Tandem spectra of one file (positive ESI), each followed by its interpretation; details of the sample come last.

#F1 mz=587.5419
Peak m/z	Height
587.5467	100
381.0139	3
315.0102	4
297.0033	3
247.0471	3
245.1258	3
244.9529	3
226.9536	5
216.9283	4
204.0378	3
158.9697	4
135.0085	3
Reads as inorganic or metal-containing ion. This scan alone may not settle the call. Confidence 0.71. Retention 634 s.

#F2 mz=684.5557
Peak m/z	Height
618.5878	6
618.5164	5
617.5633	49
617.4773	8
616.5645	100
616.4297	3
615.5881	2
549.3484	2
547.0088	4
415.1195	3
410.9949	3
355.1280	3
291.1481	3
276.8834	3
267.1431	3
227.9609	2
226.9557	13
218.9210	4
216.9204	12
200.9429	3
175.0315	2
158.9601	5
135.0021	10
Reads as inorganic or metal-containing ion. Confidence 0.80. Retention 641 s.

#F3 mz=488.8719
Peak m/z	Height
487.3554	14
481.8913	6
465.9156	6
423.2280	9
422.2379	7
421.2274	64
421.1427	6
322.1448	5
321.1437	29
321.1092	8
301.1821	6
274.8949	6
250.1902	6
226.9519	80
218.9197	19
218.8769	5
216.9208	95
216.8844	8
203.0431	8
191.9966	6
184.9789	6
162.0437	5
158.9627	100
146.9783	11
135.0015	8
Reads as inorganic or metal-containing ion. Confidence 0.80. Retention 616 s.

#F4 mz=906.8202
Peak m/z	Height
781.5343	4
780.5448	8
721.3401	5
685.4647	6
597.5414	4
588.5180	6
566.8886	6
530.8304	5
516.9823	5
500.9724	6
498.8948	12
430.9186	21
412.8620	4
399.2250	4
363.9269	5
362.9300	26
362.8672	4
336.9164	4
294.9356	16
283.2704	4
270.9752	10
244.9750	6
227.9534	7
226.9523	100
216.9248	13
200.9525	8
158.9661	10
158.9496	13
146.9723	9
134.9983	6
Reads as salt cluster ion (C13H13O26Na14+). Confidence 0.90. Retention 605 s.

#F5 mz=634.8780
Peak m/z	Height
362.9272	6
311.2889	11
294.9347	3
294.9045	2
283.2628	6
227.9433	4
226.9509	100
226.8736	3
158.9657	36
Reads as inorganic or metal-containing ion. Confidence 0.80. Retention 639 s.

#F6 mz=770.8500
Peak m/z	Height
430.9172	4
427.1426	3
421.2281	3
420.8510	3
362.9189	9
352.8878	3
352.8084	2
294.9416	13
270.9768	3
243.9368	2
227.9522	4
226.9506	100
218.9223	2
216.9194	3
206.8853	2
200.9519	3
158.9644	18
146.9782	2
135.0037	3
Reads as salt cluster ion (C11H7O18F6Na10+). This scan alone may not settle the call. Confidence 0.87. Retention 616 s.

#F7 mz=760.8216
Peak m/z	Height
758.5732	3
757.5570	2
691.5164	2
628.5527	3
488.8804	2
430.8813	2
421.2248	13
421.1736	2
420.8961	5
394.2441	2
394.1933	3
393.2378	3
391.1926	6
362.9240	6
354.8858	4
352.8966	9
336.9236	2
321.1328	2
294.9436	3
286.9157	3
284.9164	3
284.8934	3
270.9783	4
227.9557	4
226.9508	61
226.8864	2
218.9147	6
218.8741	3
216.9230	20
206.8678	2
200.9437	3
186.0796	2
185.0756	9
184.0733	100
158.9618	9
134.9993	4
Reads as salt cluster ion (C10H10O20ClNa12+). This scan alone may not settle the call. Confidence 0.72. Retention 620 s.

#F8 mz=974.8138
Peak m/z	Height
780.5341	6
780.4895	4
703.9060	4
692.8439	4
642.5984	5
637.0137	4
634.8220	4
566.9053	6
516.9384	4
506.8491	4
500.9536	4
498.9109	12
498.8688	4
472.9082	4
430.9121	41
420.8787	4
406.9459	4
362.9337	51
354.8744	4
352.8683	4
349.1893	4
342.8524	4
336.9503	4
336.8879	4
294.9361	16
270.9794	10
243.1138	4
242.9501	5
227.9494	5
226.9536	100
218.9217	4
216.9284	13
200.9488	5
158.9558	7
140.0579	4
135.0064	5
Ion formula probably C63H108NO6+. This scan alone may not settle the call. Some main peaks are unassigned, so the spectrum may be mixed. Retention 635 s.

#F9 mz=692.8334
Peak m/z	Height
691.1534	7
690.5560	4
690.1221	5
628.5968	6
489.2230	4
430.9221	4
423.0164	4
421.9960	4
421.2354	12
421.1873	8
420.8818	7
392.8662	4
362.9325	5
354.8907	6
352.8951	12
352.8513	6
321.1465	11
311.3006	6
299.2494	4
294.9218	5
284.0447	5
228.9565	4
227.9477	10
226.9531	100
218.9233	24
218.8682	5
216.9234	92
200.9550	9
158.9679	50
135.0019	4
Reads as inorganic or metal-containing ion. Confidence 0.80. Retention 620 s.

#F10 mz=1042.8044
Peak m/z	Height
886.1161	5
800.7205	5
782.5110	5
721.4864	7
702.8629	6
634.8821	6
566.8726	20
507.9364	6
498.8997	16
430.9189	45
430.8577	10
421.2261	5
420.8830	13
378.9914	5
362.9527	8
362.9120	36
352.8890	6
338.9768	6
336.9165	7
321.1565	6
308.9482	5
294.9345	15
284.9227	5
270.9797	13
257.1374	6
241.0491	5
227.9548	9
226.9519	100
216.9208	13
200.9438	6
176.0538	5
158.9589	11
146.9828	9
Ion formula probably C64H109NNaO8+. Another ion of the same compound would help confirm this. Some main peaks are unassigned, so the spectrum may be mixed. Retention 625 s.

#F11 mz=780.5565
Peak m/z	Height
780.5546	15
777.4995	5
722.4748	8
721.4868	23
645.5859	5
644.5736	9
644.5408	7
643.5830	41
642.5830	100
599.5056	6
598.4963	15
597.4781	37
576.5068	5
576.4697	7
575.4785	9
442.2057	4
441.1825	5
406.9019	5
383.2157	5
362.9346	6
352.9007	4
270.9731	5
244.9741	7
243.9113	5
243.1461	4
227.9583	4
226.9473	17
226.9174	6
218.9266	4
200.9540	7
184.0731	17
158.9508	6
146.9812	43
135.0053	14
Tentatively the lipid PC 36:5 (C44H78NO8P, [M+H]+). This scan alone may not settle the call. Confidence 0.52. Retention 638 s.
Assigned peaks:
- 184.0731 = C5H15NO4P+
- 383.2157 = C17H36O7P+
- 575.4785 = C33H68O5P+
- 576.4697 = C32H67NO5P+
- 576.5068 = C33H71NO4P+
- 722.4748 = C40H69NO8P+ loss of C4H10
- 780.5546 = precursor

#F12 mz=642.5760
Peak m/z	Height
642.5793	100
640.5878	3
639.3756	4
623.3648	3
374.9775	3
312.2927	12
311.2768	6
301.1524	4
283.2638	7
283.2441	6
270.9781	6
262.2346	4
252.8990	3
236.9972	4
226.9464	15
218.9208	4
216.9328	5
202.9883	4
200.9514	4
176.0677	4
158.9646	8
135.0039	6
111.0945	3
Ion formula probably C42H76NO3+. This scan alone may not settle the call. Retention 636 s.

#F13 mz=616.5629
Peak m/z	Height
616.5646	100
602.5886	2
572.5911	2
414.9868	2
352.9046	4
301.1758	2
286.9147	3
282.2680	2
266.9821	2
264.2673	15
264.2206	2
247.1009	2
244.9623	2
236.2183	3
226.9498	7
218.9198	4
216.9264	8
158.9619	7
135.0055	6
Ion formula probably C40H74NO3+. This scan alone may not settle the call. Retention 636 s.

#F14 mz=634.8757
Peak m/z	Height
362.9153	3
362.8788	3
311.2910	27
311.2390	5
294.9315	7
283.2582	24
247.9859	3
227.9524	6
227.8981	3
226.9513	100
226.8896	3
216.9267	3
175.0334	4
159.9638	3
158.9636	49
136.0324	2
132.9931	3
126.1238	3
Reads as inorganic or metal-containing ion. This scan alone may not settle the call. Confidence 0.78. Retention 607 s.

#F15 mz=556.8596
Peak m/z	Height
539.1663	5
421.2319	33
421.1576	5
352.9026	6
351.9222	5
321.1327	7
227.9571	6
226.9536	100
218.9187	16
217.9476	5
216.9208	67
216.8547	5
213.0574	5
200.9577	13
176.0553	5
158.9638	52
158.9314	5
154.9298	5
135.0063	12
Reads as inorganic or metal-containing ion. Confidence 0.80. Retention 636 s.

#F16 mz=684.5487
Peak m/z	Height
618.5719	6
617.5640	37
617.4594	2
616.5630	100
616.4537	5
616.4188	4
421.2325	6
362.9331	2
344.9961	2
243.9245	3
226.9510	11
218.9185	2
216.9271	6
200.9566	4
Reads as inorganic or metal-containing ion. Confidence 0.80. Retention 639 s.

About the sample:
Source given for the study: animalia
Acquired on: maXis
Preparation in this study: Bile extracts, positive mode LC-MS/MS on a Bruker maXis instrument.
Method: positive mode LC-MS/MS, maXis
Material: bile
Dataset: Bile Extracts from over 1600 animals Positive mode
